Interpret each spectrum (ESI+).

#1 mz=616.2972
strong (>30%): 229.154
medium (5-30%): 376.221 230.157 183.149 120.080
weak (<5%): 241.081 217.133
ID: Likely formula C30H41N5O9 ([M+H]+, ion C30H42N5O9+). Retention time: 5.9 min.
Peaks: 376.221 C20H30N3O4+ | 229.154 C11H21N2O3+ | 183.149 C10H19N2O+ | 120.080 C8H10N+
Structure candidates for C30H41N5O9 [M+H]+, most likely first: CCC(C)C(NC(=O)C1CCCN1C(=O)C(Cc1ccccc1)NC(=O)C(CCC(=O)O)NC(=O)C1CCC(=O)N1)C(=O)O (in silico) 0.07 | CC(C)CC(NC(=O)C1CCCN1C(=O)C(Cc1ccccc1)NC(=O)C(CCC(=O)O)NC(=O)C1CCC(=O)N1)C(=O)O (in silico) 0.04 | not listed 0.89

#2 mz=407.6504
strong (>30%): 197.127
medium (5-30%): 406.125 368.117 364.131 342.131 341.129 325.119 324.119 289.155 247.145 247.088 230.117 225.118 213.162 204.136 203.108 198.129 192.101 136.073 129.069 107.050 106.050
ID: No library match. No confident formula. Fragments with one fitting formula: 107.050 C7H7O+, 106.050 C3H8NO3+. Retention time: 5.8 min.

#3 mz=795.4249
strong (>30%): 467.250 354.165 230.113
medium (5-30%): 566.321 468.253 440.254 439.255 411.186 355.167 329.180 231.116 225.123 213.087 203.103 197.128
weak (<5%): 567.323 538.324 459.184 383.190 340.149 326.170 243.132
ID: Likely formula C36H58N8O12 ([M+H]+, ion C36H59N8O12+). Retention time: 5.8 min.
Peaks: 566.321 C32H44N3O6+ | 440.254 C25H34N3O4+ | 225.123 C11H17N2O3+ | 197.128 C10H17N2O2+
Structure candidates for C36H58N8O12 [M+H]+, most likely first: CCC(C)C(NC(=O)C(CCC(=O)O)NC(=O)C(CC(C)C)NC(=O)C1CCC(=O)N1)C(=O)NC(C(=O)N1CCCC1C(=O)NC(CC(N)=O)C(=O)O)C(C)C (in silico) 0.08 | CCC(C)C(NC(=O)C1CCC(=O)N1)C(=O)NC(CCC(=O)O)C(=O)NC(C(=O)NC(C(=O)N1CCCC1C(=O)NC(CC(N)=O)C(=O)O)C(C)C)C(C)CC (in silico) 0.03 | not listed 0.89

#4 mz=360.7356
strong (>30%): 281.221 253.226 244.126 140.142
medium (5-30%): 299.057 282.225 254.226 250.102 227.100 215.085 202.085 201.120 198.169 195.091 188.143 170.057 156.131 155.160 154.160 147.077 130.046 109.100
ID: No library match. No confident formula. Fragments with one fitting formula: 140.142 C9H18N+. Retention time: 6.3 min.

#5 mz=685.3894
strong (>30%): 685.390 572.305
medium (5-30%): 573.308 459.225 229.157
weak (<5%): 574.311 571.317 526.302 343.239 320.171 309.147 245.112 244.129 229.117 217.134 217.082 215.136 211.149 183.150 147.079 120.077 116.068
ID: Likely formula C33H54N6O8 ([M+Na]+, ion C33H54N6NaO8+). This ion alone may not settle the call. Retention time: 6.1 min.
Peaks: 685.390 C33H54N6NaO8+ (precursor) | 571.317 C27H44N6NaO6+ loss of C6H10O2 | 459.225 C23H31N4O6+ | 217.134 C13H17N2O+ | 215.136 C8H20N2NaO3+ | 147.079 C10H11O+

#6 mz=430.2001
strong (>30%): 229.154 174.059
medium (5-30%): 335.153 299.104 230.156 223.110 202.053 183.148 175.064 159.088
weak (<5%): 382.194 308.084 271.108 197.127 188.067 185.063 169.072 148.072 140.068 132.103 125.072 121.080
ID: Likely formula C19H31N3O6S ([M+H]+, ion C19H32N3O6S+). Class: Carboxylic acids and derivatives. Retention time: 6.3 min.
Peaks: 299.104 C13H19N2O4S+ loss of C6H13NO2 | 229.154 C11H21N2O3+ | 202.053 C8H12NO3S+ | 197.127 C10H17N2O2+ | 183.148 C10H19N2O+ | 174.059 C7H12NO2S+

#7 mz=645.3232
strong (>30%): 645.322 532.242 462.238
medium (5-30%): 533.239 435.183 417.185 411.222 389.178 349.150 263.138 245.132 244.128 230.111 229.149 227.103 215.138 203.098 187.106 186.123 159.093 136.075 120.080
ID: Likely formula C29H46N6O9 ([M+Na]+, ion C29H46N6NaO9+). A better scan would help confirm this. Retention time: 6.0 min.
Peaks: 645.322 C29H46N6NaO9+ (precursor) | 244.128 C10H18N3O4+ | 230.111 C7H17N3NaO4+ | 215.138 C10H19N2O3+ | 186.123 C8H16N3O2+ | 136.075 C8H10NO+ | 120.080 C8H10N+

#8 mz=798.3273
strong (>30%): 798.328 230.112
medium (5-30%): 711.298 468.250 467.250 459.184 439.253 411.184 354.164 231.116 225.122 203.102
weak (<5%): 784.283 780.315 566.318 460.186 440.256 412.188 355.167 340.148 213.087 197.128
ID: Likely formula C35H49N7O13 ([M+Na]+, ion C35H49N7NaO13+). Class: Polypeptides. This ion alone may not settle the call. Retention time: 5.8 min.
Peaks: 798.328 C35H49N7NaO13+ (precursor) | 780.315 C35H47N7NaO12+ loss of H2O | 225.122 C11H17N2O3+

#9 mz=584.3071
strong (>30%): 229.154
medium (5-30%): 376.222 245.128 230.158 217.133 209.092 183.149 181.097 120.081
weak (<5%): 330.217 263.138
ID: Likely formula C30H41N5O7 ([M+H]+, ion C30H42N5O7+). Class: Polypeptides. Retention time: 5.9 min.
Peaks: 376.222 C20H30N3O4+ | 245.128 C14H17N2O2+ | 229.154 C11H21N2O3+ | 217.133 C13H17N2O+ | 209.092 C10H13N2O3+ | 183.149 C10H19N2O+ | 181.097 C9H13N2O2+ | 120.081 C8H10N+

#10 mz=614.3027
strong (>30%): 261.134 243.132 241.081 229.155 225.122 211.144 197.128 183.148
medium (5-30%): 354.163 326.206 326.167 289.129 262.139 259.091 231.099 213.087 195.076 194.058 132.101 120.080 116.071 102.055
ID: Ion formula probably C27H44N5O11+. A better scan would help confirm this. Retention time: 6.1 min.
Peaks: 326.206 C16H28N3O4+ | 261.134 C13H17N4O2+ | 259.091 C10H15N2O6+ | 243.132 C11H19N2O4+ | 241.081 C10H13N2O5+ | 229.155 C11H21N2O3+ | 225.122 C11H17N2O3+ | 213.087 C9H13N2O4+ | 211.144 C11H19N2O2+ | 197.128 C10H17N2O2+ | 195.076 C9H11N2O3+ | 183.148 C10H19N2O+ | 132.101 C6H14NO2+ | 120.080 C8H10N+ | 116.071 C5H10NO2+ | 102.055 C4H8NO2+

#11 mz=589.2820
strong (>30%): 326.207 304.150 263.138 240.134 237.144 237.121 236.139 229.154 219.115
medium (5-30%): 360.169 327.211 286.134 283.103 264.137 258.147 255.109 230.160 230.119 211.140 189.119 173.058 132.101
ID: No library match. No confident formula. Retention time: 6.4 min.

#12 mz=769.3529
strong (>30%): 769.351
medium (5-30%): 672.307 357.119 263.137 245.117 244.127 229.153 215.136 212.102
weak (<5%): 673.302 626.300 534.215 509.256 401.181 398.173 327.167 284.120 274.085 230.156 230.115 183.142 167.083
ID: Likely formula C39H50N6O9 ([M+Na]+, ion C39H50N6NaO9+). This ion alone may not settle the call. Retention time: 6.0 min.
Peaks: 769.351 C39H50N6NaO9+ (precursor) | 673.302 C34H44N5NaO8+• | 274.085 C18H12NO2+ | 245.117 C15H17O3+ | 244.127 C8H19N3NaO4+ | 230.115 C12H17NNaO2+ | 229.153 C11H21N2O3+ | 215.136 C8H20N2NaO3+ | 212.102 C9H14N3O3+

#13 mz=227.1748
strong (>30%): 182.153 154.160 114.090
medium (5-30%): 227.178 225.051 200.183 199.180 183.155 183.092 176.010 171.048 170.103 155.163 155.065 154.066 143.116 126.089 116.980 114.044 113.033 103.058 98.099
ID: Ion formula probably C12H23N2O2+. The call may need more than this one scan. Retention time: 5.7 min.

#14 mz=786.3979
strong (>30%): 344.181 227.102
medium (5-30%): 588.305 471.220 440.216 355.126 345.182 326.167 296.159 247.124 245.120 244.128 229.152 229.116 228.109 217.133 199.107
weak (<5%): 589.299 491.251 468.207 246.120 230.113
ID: Likely formula C38H55N7O11 ([M+H]+, ion C38H56N7O11+). Retention time: 6.0 min.
Peaks: 440.216 C24H30N3O5+ | 326.167 C10H24N5O7+ | 244.128 C10H18N3O4+ | 230.113 C9H16N3O4+ | 228.109 C8H14N5O3+ | 217.133 C13H17N2O+ | 199.107 C9H15N2O3+

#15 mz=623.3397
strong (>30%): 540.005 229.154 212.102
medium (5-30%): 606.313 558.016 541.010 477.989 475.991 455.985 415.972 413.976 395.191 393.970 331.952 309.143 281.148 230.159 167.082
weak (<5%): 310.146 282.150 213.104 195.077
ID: Ion formula probably C29H47N6O9+. Retention time: 5.9 min.
Peaks: 606.313 C29H44N5O9+ loss of NH3 | 395.191 C18H27N4O6+ | 229.154 C11H21N2O3+ | 212.102 C9H14N3O3+ | 195.077 C9H11N2O3+ | 167.082 C8H11N2O2+

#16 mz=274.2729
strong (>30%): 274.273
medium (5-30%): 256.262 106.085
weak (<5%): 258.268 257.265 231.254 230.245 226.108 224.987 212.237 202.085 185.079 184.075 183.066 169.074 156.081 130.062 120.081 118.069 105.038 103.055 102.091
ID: Composition C16H36NO2+; not identified further. A better scan would help confirm this. Retention time: 6.1 min.
Peaks: 274.273 C16H36NO2+ (precursor) | 256.262 C16H34NO+ loss of H2O | 212.237 C14H30N+ loss of C2H6O2 | 102.091 C5H12NO+ loss of C11H24O
Structure candidates, most likely first: Palmitic acid, CCCCCCCCCCCCCCCC(=O)O as [M+NH4]+ 0.23 | Lauryldiethanolamine, CCCCCCCCCCCCN(CCO)CCO as [M+H]+ 0.08 | not listed 0.69

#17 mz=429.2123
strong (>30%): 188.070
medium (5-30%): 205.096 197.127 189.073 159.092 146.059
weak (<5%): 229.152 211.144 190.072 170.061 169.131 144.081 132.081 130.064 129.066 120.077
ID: Likely formula C22H28N4O5 ([M+H]+, ion C22H29N4O5+). Retention time: 6.0 min.
Peaks: 205.096 C11H13N2O2+ | 197.127 C10H17N2O2+ | 188.070 C11H10NO2+ | 159.092 C10H11N2+ | 146.059 C9H8NO+ | 144.081 C10H10N+

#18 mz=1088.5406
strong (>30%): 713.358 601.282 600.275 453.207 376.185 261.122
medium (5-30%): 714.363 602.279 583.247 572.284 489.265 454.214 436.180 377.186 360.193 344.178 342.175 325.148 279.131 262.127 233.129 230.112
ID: Ion formula probably C53H74N11O14+. Retention time: 5.7 min.
Peaks: 279.131 C10H15N8O2+ | 261.122 C14H17N2O3+ | 233.129 C13H17N2O2+

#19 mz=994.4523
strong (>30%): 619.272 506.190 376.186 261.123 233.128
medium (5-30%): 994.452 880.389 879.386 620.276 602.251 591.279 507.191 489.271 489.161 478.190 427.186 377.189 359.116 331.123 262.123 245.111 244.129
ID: Ion formula probably C47H64N9O15+. Retention time: 6.2 min.
Peaks: 994.452 C47H64N9O15+ (precursor) | 262.123 C7H16N7O4+ | 261.123 C14H17N2O3+ | 233.128 C13H17N2O2+

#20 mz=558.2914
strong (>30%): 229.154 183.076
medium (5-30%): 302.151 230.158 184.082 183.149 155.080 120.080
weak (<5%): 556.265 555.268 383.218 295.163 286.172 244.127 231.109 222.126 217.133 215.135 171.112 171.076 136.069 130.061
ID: Likely formula C28H39N5O7 ([M+H]+, ion C28H40N5O7+). Retention time: 5.9 min.
Peaks: 286.172 C8H24N5O6+ | 229.154 C11H21N2O3+ | 222.126 C16H16N+ | 217.133 C13H17N2O+ | 183.149 C10H19N2O+ | 183.076 C8H11N2O3+ | 171.076 C7H11N2O3+ | 155.080 C7H11N2O2+ | 130.061 C4H8N3O2+ | 120.080 C8H10N+

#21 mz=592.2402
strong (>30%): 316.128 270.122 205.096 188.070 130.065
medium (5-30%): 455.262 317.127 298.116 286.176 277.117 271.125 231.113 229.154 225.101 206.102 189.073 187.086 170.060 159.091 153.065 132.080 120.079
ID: Ion formula probably C30H34N5O8+. Retention time: 5.7 min.
Peaks: 317.127 C20H17N2O2+ | 316.128 C16H18N3O4+ | 298.116 C16H16N3O3+ | 286.176 C13H24N3O4+ | 277.117 C14H17N2O4+ | 270.122 C15H16N3O2+ | 231.113 C13H15N2O2+ | 229.154 C11H21N2O3+ | 225.101 C14H13N2O+ | 205.096 C11H13N2O2+ | 188.070 C11H10NO2+ | 187.086 C11H11N2O+ | 170.060 C11H8NO+ | 159.091 C10H11N2+ | 153.065 C7H9N2O2+ | 132.080 C9H10N+ | 130.065 C9H8N+
Structure candidates, most likely first: O=C(O)CCC(NC(=O)C(Cc1c[nH]c2ccccc12)NC(=O)C1CCC(=O)N1)C(=O)NC(Cc1ccccc1)C(=O)O as [M+H]+ (in silico) 0.06 | NC(CCC(=O)O)C(=O)NC(Cc1c[nH]c2ccccc12)C(=O)NC(CCC(=O)O)C(=O)NC(Cc1ccccc1)C(=O)O as [M+H-H2O]+ (in silico) 0.04 | not listed 0.90

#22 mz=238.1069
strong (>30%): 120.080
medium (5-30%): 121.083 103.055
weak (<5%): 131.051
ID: Tentatively N-lactoyl-phenylalanine, CC(O)C(=O)NC(Cc1ccccc1)C(=O)O (C12H15NO4, [M+H]+). The call may need more than this one scan. Retention time: 6.2 min.
Peaks: 120.080 C8H10N+ loss of C4H6O4
Structure candidates for C12H15NO4 [M+H]+, most likely first: N-lactoyl-phenylalanine, CC(O)C(=O)NC(Cc1ccccc1)C(=O)O 0.52 | not listed 0.48

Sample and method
Source: Staphylococcus aureus
Instrument: maXis
Method: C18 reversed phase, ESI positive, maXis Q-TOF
Strain: JE2
Material: culture supernatant XAD16 extract
Medium: BHI liquid medium
Treatment: monoculture
Setting: anaerobic culture
Title: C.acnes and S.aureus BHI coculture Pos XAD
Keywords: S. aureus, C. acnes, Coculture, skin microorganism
